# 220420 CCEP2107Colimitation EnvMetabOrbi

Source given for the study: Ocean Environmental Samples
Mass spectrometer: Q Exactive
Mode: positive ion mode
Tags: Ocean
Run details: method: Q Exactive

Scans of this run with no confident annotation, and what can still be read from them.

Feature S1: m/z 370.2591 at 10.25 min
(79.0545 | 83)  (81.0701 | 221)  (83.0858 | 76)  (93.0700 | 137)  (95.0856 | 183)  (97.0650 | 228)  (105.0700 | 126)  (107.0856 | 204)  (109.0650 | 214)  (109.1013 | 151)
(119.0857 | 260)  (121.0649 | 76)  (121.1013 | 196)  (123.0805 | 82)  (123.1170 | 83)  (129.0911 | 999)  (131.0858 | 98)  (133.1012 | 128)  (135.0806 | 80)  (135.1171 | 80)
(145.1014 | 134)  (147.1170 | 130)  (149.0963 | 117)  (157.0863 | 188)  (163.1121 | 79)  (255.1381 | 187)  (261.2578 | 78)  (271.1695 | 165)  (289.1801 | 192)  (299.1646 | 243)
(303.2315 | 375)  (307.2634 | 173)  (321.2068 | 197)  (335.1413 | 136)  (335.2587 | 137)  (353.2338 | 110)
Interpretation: C20H36NO5+; most likely C20H32O5 as [M+NH4]+. No structure assigned.
Fragment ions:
  321.2068 = C19H29O4+ (CH7NO lost)
  289.1801 = C18H25O3+ (C2H11NO2 lost)
  271.1695 = C18H23O2+ (C2H13NO3 lost)
  261.2578 = C19H33+ (CH3NO5 lost)
  163.1121 = C11H15O+
  157.0863 = C8H13O3+
  149.0963 = C10H13O+
  147.1170 = C11H15+
  145.1014 = C11H13+
  135.1171 = C10H15+
  135.0806 = C9H11O+
  133.1012 = C10H13+
  131.0858 = C10H11+
  129.0911 = C7H13O2+
  123.1170 = C9H15+
  123.0805 = C8H11O+
  121.1013 = C9H13+
  121.0649 = C8H9O+
  119.0857 = C9H11+
  109.1013 = C8H13+
  109.0650 = C7H9O+
  107.0856 = C8H11+
  105.0700 = C8H9+
  97.0650 = C6H9O+
  95.0856 = C7H11+
  93.0700 = C7H9+
  83.0858 = C6H11+
  81.0701 = C6H9+
  79.0545 = C6H7+

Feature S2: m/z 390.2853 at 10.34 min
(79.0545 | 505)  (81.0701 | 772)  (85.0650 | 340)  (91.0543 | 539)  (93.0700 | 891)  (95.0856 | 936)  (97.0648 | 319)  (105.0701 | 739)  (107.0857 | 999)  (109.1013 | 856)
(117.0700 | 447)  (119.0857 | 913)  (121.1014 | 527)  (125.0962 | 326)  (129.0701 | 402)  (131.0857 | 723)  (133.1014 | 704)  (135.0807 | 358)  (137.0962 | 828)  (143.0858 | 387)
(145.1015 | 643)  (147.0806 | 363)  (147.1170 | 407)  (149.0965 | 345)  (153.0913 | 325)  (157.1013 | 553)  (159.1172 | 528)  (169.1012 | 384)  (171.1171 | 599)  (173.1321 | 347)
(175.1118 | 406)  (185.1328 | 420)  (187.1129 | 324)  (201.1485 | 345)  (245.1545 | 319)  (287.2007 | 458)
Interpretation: C20H40NO6+; most likely C20H36O6 as [M+NH4]+. No structure assigned.
Fragment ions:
  287.2007 = C19H27O2+ (CH13NO4 lost)
  201.1485 = C11H21O3+ (C9H19NO3 lost)
  187.1129 = C13H15O+
  185.1328 = C14H17+
  175.1118 = C12H15O+
  173.1321 = C13H17+
  171.1171 = C13H15+
  169.1012 = C13H13+
  159.1172 = C12H15+
  157.1013 = C12H13+
  153.0913 = C9H13O2+
  149.0965 = C10H13O+
  147.1170 = C11H15+
  147.0806 = C10H11O+
  145.1015 = C11H13+
  143.0858 = C11H11+
  137.0962 = C9H13O+
  135.0807 = C9H11O+
  133.1014 = C10H13+
  131.0857 = C10H11+
  129.0701 = C10H9+
  125.0962 = C8H13O+
  121.1014 = C9H13+
  119.0857 = C9H11+
  117.0700 = C9H9+
  109.1013 = C8H13+
  107.0857 = C8H11+
  105.0701 = C8H9+
  97.0648 = C6H9O+
  95.0856 = C7H11+
  93.0700 = C7H9+
  91.0543 = C7H7+
  85.0650 = C5H9O+
  81.0701 = C6H9+
  79.0545 = C6H7+

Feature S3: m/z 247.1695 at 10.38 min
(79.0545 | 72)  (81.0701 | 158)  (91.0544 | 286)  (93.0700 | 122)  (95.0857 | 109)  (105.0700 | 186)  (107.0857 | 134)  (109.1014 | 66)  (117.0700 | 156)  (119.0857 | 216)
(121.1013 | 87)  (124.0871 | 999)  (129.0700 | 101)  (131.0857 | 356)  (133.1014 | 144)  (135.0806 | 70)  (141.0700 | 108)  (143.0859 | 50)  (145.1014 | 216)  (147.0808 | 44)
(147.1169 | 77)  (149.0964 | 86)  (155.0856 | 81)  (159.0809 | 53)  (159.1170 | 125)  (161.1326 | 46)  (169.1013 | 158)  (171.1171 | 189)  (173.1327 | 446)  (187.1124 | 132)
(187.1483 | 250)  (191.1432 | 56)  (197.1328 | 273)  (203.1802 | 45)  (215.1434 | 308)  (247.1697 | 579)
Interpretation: The ion is C16H23O2+.
Fragment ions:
  247.1697 = C16H23O2+ precursor
  215.1434 = C15H19O+ (CH4O lost)
  203.1802 = C15H23+ (CO2 lost)
  197.1328 = C15H17+ (CH6O2 lost)
  191.1432 = C13H19O+ (C3H4O lost)
  187.1483 = C14H19+ (C2H4O2 lost)
  187.1124 = C13H15O+ (C3H8O lost)
  173.1327 = C13H17+ (C3H6O2 lost)
  171.1171 = C13H15+ (C3H8O2 lost)
  169.1013 = C13H13+ (C3H10O2 lost)
  161.1326 = C12H17+ (C4H6O2 lost)
  159.1170 = C12H15+ (C4H8O2 lost)
  159.0809 = C11H11O+ (C5H12O lost)
  149.0964 = C10H13O+ (C6H10O lost)
  147.1169 = C11H15+ (C5H8O2 lost)
  147.0808 = C10H11O+ (C6H12O lost)
  145.1014 = C11H13+ (C5H10O2 lost)
  143.0859 = C11H11+ (C5H12O2 lost)
  135.0806 = C9H11O+ (C7H12O lost)
  133.1014 = C10H13+ (C6H10O2 lost)
  131.0857 = C10H11+ (C6H12O2 lost)
  129.0700 = C10H9+ (C6H14O2 lost)
  121.1013 = C9H13+ (C7H10O2 lost)
  119.0857 = C9H11+ (C7H12O2 lost)
  117.0700 = C9H9+ (C7H14O2 lost)
  109.1014 = C8H13+ (C8H10O2 lost)
  107.0857 = C8H11+ (C8H12O2 lost)
  105.0700 = C8H9+ (C8H14O2 lost)
  95.0857 = C7H11+ (C9H12O2 lost)
  93.0700 = C7H9+ (C9H14O2 lost)
  91.0544 = C7H7+ (C9H16O2 lost)
  81.0701 = C6H9+ (C10H14O2 lost)
  79.0545 = C6H7+ (C10H16O2 lost)

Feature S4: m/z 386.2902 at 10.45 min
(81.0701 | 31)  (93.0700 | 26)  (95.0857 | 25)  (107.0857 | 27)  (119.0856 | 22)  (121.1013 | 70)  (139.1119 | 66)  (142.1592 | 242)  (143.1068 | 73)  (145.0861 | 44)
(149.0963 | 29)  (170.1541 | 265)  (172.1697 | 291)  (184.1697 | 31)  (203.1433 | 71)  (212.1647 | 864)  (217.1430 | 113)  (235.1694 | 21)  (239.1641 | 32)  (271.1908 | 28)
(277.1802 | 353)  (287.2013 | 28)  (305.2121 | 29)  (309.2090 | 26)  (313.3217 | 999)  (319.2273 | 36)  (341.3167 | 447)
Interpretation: Tentative composition C21H40NO5+. A better scan would help confirm this. Some main peaks are unassigned, so the spectrum may be mixed.

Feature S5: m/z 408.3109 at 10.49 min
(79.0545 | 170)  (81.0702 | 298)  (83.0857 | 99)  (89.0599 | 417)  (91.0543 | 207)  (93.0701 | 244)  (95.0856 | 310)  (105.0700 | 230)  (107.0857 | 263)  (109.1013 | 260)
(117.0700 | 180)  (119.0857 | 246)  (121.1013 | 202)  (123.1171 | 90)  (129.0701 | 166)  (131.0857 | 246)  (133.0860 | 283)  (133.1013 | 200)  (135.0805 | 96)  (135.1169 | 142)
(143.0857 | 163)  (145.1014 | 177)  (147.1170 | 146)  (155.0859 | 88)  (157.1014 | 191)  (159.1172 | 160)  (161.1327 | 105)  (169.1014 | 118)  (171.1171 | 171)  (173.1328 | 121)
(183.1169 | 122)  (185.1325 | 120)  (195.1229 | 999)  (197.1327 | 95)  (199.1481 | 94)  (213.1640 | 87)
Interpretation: C24H42NO4+; most likely C24H38O4 as [M+NH4]+. No structure assigned.
Fragment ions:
  213.1640 = C16H21+ (C8H21NO4 lost)
  199.1481 = C15H19+
  197.1327 = C15H17+
  185.1325 = C14H17+
  183.1169 = C14H15+
  173.1328 = C13H17+
  171.1171 = C13H15+
  169.1014 = C13H13+
  161.1327 = C12H17+
  159.1172 = C12H15+
  157.1014 = C12H13+
  155.0859 = C12H11+
  147.1170 = C11H15+
  145.1014 = C11H13+
  143.0857 = C11H11+
  135.1169 = C10H15+
  135.0805 = C9H11O+
  133.1013 = C10H13+
  131.0857 = C10H11+
  129.0701 = C10H9+
  123.1171 = C9H15+
  121.1013 = C9H13+
  119.0857 = C9H11+
  117.0700 = C9H9+
  109.1013 = C8H13+
  107.0857 = C8H11+
  105.0700 = C8H9+
  95.0856 = C7H11+
  93.0701 = C7H9+
  91.0543 = C7H7+
  83.0857 = C6H11+
  81.0702 = C6H9+
  79.0545 = C6H7+

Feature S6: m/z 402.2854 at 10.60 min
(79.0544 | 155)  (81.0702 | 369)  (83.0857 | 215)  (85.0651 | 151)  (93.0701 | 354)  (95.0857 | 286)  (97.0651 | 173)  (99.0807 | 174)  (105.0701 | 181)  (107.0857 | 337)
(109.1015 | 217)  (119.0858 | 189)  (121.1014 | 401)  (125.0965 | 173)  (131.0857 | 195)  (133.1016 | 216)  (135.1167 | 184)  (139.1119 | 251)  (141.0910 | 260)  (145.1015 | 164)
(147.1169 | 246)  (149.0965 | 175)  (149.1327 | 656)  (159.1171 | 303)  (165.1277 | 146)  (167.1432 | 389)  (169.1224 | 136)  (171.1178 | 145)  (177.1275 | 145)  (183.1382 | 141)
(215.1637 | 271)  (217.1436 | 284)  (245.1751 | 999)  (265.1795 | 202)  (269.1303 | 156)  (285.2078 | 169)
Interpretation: C21H40NO6+; most likely C21H36O6 as [M+NH4]+. No structure assigned.
Fragment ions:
  245.1751 = C13H25O4+ (C8H15NO2 lost)
  217.1436 = C11H21O4+ (C10H19NO2 lost)
  215.1637 = C12H23O3+ (C9H17NO3 lost)
  183.1382 = C11H19O2+
  177.1275 = C12H17O+
  171.1178 = C13H15+
  169.1224 = C10H17O2+
  167.1432 = C11H19O+
  165.1277 = C11H17O+
  159.1171 = C12H15+
  149.1327 = C11H17+
  149.0965 = C10H13O+
  147.1169 = C11H15+
  145.1015 = C11H13+
  141.0910 = C8H13O2+
  139.1119 = C9H15O+
  135.1167 = C10H15+
  133.1016 = C10H13+
  131.0857 = C10H11+
  125.0965 = C8H13O+
  121.1014 = C9H13+
  119.0858 = C9H11+
  109.1015 = C8H13+
  107.0857 = C8H11+
  105.0701 = C8H9+
  99.0807 = C6H11O+
  97.0651 = C6H9O+
  95.0857 = C7H11+
  93.0701 = C7H9+
  85.0651 = C5H9O+
  83.0857 = C6H11+
  81.0702 = C6H9+
  79.0544 = C6H7+

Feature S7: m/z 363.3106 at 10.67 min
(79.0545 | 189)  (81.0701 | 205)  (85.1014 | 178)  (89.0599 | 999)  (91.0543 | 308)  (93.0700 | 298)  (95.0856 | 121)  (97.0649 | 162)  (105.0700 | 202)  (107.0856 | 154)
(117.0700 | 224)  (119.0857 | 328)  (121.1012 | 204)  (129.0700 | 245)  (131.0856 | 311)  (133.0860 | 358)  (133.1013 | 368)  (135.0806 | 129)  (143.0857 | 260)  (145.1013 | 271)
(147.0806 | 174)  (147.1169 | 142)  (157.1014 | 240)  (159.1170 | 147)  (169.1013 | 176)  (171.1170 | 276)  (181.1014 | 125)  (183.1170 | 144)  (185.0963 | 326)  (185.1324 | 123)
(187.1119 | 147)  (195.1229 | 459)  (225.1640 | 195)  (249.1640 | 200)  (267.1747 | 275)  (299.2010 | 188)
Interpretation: Likely 3,6,9,12-Tetraoxatetracosan-1-ol, CCCCCCCCCCCCOCCOCCOCCOCCO or a close isomer (C20H42O5, [M+H]+). Class: Organooxygen compounds.
Possible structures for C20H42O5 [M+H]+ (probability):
  0.21 3,6,9,12-Tetraoxatetracosan-1-ol, CCCCCCCCCCCCOCCOCCOCCOCCO
  0.79 not listed
Fragment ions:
  195.1229 = C8H19O5+ (C12H24 lost)
  159.1170 = C12H15+
  147.1169 = C11H15+
  145.1013 = C11H13+
  135.0806 = C9H11O+
  133.1013 = C10H13+
  131.0856 = C10H11+
  121.1012 = C9H13+
  119.0857 = C9H11+
  117.0700 = C9H9+
  107.0856 = C8H11+
  105.0700 = C8H9+
  97.0649 = C6H9O+
  95.0856 = C7H11+
  93.0700 = C7H9+
  91.0543 = C7H7+
  85.1014 = C6H13+
  81.0701 = C6H9+
  79.0545 = C6H7+

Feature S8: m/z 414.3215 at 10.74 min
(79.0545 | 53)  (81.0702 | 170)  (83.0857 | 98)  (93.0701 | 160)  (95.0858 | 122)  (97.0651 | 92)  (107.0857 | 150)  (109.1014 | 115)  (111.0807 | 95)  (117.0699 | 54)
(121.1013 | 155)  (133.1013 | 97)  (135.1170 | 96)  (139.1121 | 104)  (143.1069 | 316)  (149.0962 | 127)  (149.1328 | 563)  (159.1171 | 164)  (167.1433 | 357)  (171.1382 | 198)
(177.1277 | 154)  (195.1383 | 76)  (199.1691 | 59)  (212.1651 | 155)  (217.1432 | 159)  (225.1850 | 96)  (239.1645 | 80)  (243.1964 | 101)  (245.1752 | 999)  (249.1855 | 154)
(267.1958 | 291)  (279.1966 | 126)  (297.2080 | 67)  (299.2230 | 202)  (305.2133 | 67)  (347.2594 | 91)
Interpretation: Tentative composition C23H44NO5+.
Fragment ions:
  347.2594 = C22H35O3+ (CH9NO2 lost)
  299.2230 = C17H31O4+ (C6H13NO lost)
  267.1958 = C16H27O3+ (C7H17NO2 lost)
  245.1752 = C13H25O4+ (C10H19NO lost)
  243.1964 = C14H27O3+ (C9H17NO2 lost)
  239.1645 = C14H23O3+ (C9H21NO2 lost)
  225.1850 = C14H25O2+ (C9H19NO3 lost)
  217.1432 = C11H21O4+ (C12H23NO lost)
  212.1651 = C12H22NO2+
  199.1691 = C12H23O2+
  195.1383 = C12H19O2+
  177.1277 = C12H17O+
  171.1382 = C10H19O2+
  167.1433 = C11H19O+
  159.1171 = C12H15+
  149.1328 = C11H17+
  149.0962 = C10H13O+
  143.1069 = C8H15O2+
  139.1121 = C9H15O+
  135.1170 = C10H15+
  133.1013 = C10H13+
  121.1013 = C9H13+
  117.0699 = C9H9+
  111.0807 = C7H11O+
  109.1014 = C8H13+
  107.0857 = C8H11+
  97.0651 = C6H9O+
  95.0858 = C7H11+
  93.0701 = C7H9+
  83.0857 = C6H11+
  81.0702 = C6H9+
  79.0545 = C6H7+

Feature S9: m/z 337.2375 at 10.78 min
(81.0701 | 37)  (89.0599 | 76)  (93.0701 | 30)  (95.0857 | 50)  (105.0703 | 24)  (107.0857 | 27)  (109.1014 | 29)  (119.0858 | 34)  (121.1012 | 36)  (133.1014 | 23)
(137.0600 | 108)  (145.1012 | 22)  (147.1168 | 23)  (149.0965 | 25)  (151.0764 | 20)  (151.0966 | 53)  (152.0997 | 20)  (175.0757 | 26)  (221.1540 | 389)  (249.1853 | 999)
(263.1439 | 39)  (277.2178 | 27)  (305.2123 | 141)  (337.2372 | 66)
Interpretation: C20H33O4+; most likely C20H32O4 as [M+H]+. No structure assigned.
Fragment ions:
  337.2372 = C20H33O4+ precursor
  305.2123 = C19H29O3+ (CH4O lost)
  249.1853 = C16H25O2+ (C4H8O2 lost)
  221.1540 = C14H21O2+ (C6H12O2 lost)
  151.0966 = C6H15O4+ (C14H18 lost)
  137.0600 = C8H9O2+
  95.0857 = C7H11+

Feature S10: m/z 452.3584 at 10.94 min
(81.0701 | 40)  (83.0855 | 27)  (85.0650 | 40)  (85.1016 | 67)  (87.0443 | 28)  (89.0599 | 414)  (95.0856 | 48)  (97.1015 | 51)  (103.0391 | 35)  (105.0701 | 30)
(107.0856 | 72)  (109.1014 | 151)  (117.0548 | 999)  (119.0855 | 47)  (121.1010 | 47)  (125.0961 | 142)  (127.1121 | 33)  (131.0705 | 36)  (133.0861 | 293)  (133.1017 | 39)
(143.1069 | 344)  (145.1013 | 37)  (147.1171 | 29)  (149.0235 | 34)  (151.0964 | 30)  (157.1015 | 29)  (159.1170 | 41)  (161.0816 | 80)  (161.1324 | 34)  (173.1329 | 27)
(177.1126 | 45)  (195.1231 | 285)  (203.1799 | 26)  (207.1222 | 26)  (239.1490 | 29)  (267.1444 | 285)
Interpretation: C23H50NO7+; most likely C23H46O7 as [M+NH4]+. No structure assigned. A better scan would help confirm this.
Fragment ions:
  267.1444 = C11H23O7+ (C12H27N lost)
  195.1231 = C8H19O5+
  177.1126 = C8H17O4+
  161.0816 = C7H13O4+
  159.1170 = C12H15+
  143.1069 = C8H15O2+
  133.0861 = C6H13O3+
  125.0961 = C8H13O+
  121.1010 = C9H13+
  119.0855 = C9H11+
  117.0548 = C5H9O3+
  109.1014 = C8H13+
  107.0856 = C8H11+
  97.1015 = C7H13+
  95.0856 = C7H11+
  89.0599 = C4H9O2+
  85.1016 = C6H13+
  85.0650 = C5H9O+
  81.0701 = C6H9+

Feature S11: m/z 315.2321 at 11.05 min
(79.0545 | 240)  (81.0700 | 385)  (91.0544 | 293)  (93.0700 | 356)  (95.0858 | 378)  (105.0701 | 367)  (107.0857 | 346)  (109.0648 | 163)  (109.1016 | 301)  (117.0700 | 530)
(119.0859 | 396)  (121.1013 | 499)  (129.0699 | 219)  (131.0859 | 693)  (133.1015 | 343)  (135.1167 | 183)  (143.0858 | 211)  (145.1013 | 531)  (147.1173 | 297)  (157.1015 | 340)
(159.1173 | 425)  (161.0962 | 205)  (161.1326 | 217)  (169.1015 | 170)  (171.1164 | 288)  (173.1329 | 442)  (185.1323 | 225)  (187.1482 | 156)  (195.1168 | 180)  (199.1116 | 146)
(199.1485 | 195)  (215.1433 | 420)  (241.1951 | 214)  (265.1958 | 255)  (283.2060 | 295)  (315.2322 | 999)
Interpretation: A weak lead: FA 20:5;O methyl ester, C21H32O3, [M+H-H2O]+.
Fragment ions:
  315.2322 = C21H31O2+ precursor
  283.2060 = C20H27O+ (CH4O lost)
  265.1958 = C20H25+ (CH6O2 lost)
  241.1951 = C18H25+ (C3H6O2 lost)
  215.1433 = C15H19O+ (C6H12O lost)
  199.1485 = C15H19+ (C6H12O2 lost)
  199.1116 = C14H15O+ (C7H16O lost)
  187.1482 = C14H19+ (C7H12O2 lost)
  185.1323 = C14H17+ (C7H14O2 lost)
  173.1329 = C13H17+ (C8H14O2 lost)
  171.1164 = C13H15+ (C8H16O2 lost)
  169.1015 = C13H13+ (C8H18O2 lost)
  161.1326 = C12H17+ (C9H14O2 lost)
  161.0962 = C11H13O+ (C10H18O lost)
  159.1173 = C12H15+ (C9H16O2 lost)
  157.1015 = C12H13+ (C9H18O2 lost)
  147.1173 = C11H15+ (C10H16O2 lost)
  145.1013 = C11H13+ (C10H18O2 lost)
  143.0858 = C11H11+ (C10H20O2 lost)
  135.1167 = C10H15+ (C11H16O2 lost)
  133.1015 = C10H13+ (C11H18O2 lost)
  131.0859 = C10H11+ (C11H20O2 lost)
  129.0699 = C10H9+ (C11H22O2 lost)
  121.1013 = C9H13+ (C12H18O2 lost)
  119.0859 = C9H11+ (C12H20O2 lost)
  117.0700 = C9H9+ (C12H22O2 lost)
  109.1016 = C8H13+
  109.0648 = C7H9O+
  107.0857 = C8H11+
  105.0701 = C8H9+
  95.0858 = C7H11+
  93.0700 = C7H9+
  91.0544 = C7H7+
  81.0700 = C6H9+
  79.0545 = C6H7+

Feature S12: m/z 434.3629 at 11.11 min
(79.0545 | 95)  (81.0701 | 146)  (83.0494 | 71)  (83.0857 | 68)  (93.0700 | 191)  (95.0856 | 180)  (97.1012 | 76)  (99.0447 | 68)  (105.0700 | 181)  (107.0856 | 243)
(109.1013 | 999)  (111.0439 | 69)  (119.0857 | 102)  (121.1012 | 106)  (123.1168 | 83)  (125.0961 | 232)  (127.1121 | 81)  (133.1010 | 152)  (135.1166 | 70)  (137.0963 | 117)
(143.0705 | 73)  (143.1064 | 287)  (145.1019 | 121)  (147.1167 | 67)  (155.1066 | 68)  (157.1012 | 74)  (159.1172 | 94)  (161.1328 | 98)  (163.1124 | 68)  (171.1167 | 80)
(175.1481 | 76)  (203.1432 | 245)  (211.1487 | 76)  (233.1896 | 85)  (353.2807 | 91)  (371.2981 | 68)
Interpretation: C27H48NO3+; most likely C27H44O3 as [M+NH4]+. No structure assigned.
Fragment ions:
  233.1896 = C16H25O+
  211.1487 = C16H19+
  203.1432 = C14H19O+
  175.1481 = C13H19+
  171.1167 = C13H15+
  163.1124 = C11H15O+
  161.1328 = C12H17+
  159.1172 = C12H15+
  157.1012 = C12H13+
  155.1066 = C9H15O2+
  147.1167 = C11H15+
  145.1019 = C11H13+
  143.1064 = C8H15O2+
  143.0705 = C7H11O3+
  137.0963 = C9H13O+
  135.1166 = C10H15+
  133.1010 = C10H13+
  127.1121 = C8H15O+
  125.0961 = C8H13O+
  123.1168 = C9H15+
  121.1012 = C9H13+
  119.0857 = C9H11+
  111.0439 = C6H7O2+
  109.1013 = C8H13+
  107.0856 = C8H11+
  105.0700 = C8H9+
  99.0447 = C5H7O2+
  97.1012 = C7H13+
  95.0856 = C7H11+
  93.0700 = C7H9+
  83.0857 = C6H11+
  83.0494 = C5H7O+
  81.0701 = C6H9+
  79.0545 = C6H7+

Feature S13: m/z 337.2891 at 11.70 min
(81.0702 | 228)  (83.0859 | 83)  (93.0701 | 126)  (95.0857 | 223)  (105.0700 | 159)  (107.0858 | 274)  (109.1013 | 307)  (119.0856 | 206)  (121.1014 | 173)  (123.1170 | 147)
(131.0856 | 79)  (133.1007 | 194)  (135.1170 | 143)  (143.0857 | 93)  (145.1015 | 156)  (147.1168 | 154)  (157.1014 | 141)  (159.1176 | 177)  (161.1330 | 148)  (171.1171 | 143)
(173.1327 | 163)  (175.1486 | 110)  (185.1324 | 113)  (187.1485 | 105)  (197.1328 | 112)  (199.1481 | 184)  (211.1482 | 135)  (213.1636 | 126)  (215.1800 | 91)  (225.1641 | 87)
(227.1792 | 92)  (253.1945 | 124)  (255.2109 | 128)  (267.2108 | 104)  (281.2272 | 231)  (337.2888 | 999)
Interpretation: Tentative composition C25H37+.
Fragment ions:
  337.2888 = C25H37+ precursor
  281.2272 = C21H29+ (C4H8 lost)
  267.2108 = C20H27+ (C5H10 lost)
  255.2109 = C19H27+ (C6H10 lost)
  253.1945 = C19H25+ (C6H12 lost)
  227.1792 = C17H23+ (C8H14 lost)
  225.1641 = C17H21+ (C8H16 lost)
  215.1800 = C16H23+ (C9H14 lost)
  213.1636 = C16H21+ (C9H16 lost)
  211.1482 = C16H19+ (C9H18 lost)
  199.1481 = C15H19+ (C10H18 lost)
  197.1328 = C15H17+ (C10H20 lost)
  187.1485 = C14H19+ (C11H18 lost)
  185.1324 = C14H17+ (C11H20 lost)
  175.1486 = C13H19+ (C12H18 lost)
  173.1327 = C13H17+ (C12H20 lost)
  171.1171 = C13H15+ (C12H22 lost)
  161.1330 = C12H17+ (C13H20 lost)
  159.1176 = C12H15+ (C13H22 lost)
  157.1014 = C12H13+ (C13H24 lost)
  147.1168 = C11H15+ (C14H22 lost)
  145.1015 = C11H13+ (C14H24 lost)
  143.0857 = C11H11+ (C14H26 lost)
  135.1170 = C10H15+
  133.1007 = C10H13+
  131.0856 = C10H11+
  123.1170 = C9H15+
  121.1014 = C9H13+
  119.0856 = C9H11+
  109.1013 = C8H13+
  107.0858 = C8H11+
  105.0700 = C8H9+
  95.0857 = C7H11+
  93.0701 = C7H9+
  83.0859 = C6H11+
  81.0702 = C6H9+

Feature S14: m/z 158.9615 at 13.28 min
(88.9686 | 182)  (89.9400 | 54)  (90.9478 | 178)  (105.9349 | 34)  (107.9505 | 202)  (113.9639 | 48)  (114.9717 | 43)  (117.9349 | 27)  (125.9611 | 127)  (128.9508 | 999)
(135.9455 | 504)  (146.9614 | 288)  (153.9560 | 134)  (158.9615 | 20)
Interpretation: Likely inorganic or metal-containing ion.

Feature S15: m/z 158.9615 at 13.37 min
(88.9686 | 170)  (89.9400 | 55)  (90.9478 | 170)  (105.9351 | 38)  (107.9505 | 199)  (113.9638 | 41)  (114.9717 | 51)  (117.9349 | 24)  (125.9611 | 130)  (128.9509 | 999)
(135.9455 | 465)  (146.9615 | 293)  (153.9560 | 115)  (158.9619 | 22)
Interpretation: Likely inorganic or metal-containing ion.

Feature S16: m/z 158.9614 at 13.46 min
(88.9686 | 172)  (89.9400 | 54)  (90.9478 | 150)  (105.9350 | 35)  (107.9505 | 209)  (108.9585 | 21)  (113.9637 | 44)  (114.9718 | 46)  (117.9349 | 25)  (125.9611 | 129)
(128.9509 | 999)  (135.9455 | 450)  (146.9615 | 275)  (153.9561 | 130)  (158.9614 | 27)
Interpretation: Likely inorganic or metal-containing ion.
